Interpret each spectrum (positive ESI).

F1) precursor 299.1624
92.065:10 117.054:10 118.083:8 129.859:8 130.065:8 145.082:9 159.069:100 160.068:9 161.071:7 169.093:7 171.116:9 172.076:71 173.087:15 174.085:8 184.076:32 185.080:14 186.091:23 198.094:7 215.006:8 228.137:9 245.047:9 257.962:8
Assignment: Fragments with one fitting formula: 117.054 C5H9O3+. It comes off at 430 s.

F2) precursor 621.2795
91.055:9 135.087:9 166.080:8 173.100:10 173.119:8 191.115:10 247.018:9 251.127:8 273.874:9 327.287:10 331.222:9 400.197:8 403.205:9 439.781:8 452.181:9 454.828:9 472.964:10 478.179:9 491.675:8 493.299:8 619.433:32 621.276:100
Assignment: Fragments with one fitting formula: 91.055 C7H7+. Often a marker: 91.055 (benzyl or tropylium); isomers are possible. It comes off at 454 s.

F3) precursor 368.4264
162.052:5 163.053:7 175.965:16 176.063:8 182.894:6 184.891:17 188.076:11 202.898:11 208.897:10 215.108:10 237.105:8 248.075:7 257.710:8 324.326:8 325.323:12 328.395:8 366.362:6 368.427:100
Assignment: Tentative composition C25H54N+. This scan alone may not settle the call. It comes off at 726 s.

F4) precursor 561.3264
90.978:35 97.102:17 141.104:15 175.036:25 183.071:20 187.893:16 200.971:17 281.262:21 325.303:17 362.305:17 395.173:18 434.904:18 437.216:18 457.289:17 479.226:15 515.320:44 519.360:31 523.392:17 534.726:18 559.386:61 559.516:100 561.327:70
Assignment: Precursor loses CH2O2 to 515.320. Fragments with one fitting formula: 97.102 C7H13+. It comes off at 732 s.

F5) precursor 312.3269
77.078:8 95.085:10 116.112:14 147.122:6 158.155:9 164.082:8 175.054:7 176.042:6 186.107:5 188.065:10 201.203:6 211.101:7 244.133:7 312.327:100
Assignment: Tentative composition C20H42NO+. This scan alone may not settle the call. It comes off at 599 s.

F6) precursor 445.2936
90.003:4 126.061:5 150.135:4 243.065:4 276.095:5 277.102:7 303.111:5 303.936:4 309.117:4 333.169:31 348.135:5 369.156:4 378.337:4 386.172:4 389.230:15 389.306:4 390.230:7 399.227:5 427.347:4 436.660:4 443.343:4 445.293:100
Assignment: Precursor loses C4H8 to 389.230. Tentative composition C25H42NaO5+. Another ion of the same compound would help confirm this. It comes off at 540 s.

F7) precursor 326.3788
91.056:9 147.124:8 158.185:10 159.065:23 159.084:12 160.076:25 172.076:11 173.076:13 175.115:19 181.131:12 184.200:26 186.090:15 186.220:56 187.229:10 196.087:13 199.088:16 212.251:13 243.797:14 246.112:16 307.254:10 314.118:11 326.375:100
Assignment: [M]+ of C22H48N; a weak lead is Didecyl-dimethylammonium, CCCCCCCCCC[N+](C)(C)CCCCCCCCCC or something close to it. Much of the strong signal is not assigned to this ion. It comes off at 480 s.

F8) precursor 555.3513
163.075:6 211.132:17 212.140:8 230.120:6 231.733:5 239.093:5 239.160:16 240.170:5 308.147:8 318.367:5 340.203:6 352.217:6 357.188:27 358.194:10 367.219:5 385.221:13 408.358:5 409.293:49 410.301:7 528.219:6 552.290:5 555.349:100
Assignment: Precursor loses C6H10O4 to 409.293. Tentative composition C28H52NaO9+. This scan alone may not settle the call. Estimated probability 0.79. It comes off at 489 s.

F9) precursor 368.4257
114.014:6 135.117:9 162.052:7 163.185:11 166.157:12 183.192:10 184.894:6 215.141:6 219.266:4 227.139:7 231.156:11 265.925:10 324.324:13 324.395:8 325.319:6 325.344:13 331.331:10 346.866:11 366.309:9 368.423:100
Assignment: Tentative composition C25H54N+. This scan alone may not settle the call. It comes off at 645 s.

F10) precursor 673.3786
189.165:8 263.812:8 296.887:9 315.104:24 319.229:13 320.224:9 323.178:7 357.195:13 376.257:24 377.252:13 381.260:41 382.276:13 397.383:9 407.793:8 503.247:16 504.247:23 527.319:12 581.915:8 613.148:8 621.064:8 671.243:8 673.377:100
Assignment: Precursor loses C6H10O4 to 527.319. Peaks explained: 397.383 C29H49+, 377.252 C19H37O7+. Tentative composition C32H58NaO13+. It comes off at 416 s.

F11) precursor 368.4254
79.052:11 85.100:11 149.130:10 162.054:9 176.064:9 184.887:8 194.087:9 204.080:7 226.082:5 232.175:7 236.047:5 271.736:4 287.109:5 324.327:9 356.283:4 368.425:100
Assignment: Tentative composition C25H54N+. This scan alone may not settle the call. It comes off at 651 s.

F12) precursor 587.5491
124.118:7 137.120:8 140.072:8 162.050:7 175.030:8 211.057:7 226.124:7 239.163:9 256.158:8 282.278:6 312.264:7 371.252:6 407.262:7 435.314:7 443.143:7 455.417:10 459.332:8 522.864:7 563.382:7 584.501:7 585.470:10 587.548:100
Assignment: Tentative composition C36H72N2NaO2+. Another ion of the same compound would help confirm this. It comes off at 654 s.

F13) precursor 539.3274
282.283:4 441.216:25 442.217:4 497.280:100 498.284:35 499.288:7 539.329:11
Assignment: Precursor loses C3H6 to 497.280. C31H49NaO4P+; most likely C31H49O4P as [M+Na]+. No structure assigned. Another ion of the same compound would help confirm this. Estimated probability 0.83. It comes off at 624 s.

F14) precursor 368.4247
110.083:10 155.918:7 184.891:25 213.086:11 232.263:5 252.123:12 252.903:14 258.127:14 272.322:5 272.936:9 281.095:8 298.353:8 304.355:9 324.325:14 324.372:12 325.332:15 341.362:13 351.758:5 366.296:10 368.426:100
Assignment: Tentative composition C25H54N+. Much of the strong signal is not assigned to this ion. It comes off at 630 s.

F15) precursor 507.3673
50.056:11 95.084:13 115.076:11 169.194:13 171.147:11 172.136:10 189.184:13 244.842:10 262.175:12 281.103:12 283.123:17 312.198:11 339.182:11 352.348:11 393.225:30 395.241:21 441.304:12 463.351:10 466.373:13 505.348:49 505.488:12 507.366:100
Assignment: Fragments with one fitting formula: 169.194 C12H25+, 115.076 C6H11O2+. It comes off at 618 s.

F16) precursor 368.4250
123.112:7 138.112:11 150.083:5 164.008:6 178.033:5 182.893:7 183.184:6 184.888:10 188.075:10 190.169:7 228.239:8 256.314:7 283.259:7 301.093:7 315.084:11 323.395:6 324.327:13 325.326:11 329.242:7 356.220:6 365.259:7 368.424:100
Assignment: Tentative composition C25H54N+. It comes off at 693 s.

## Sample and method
Species named by the depositors: Homo sapiens
Acquired on: maXis
Preparation in this study: Isolates grown on Todd Hewitt agar plates, extracted and analyzed by LC-MS on a maXis qTOF.
Medium: Todd Hewitt agar
Material: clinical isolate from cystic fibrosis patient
Title: CF Strains Todd Hewitt Agar
Repository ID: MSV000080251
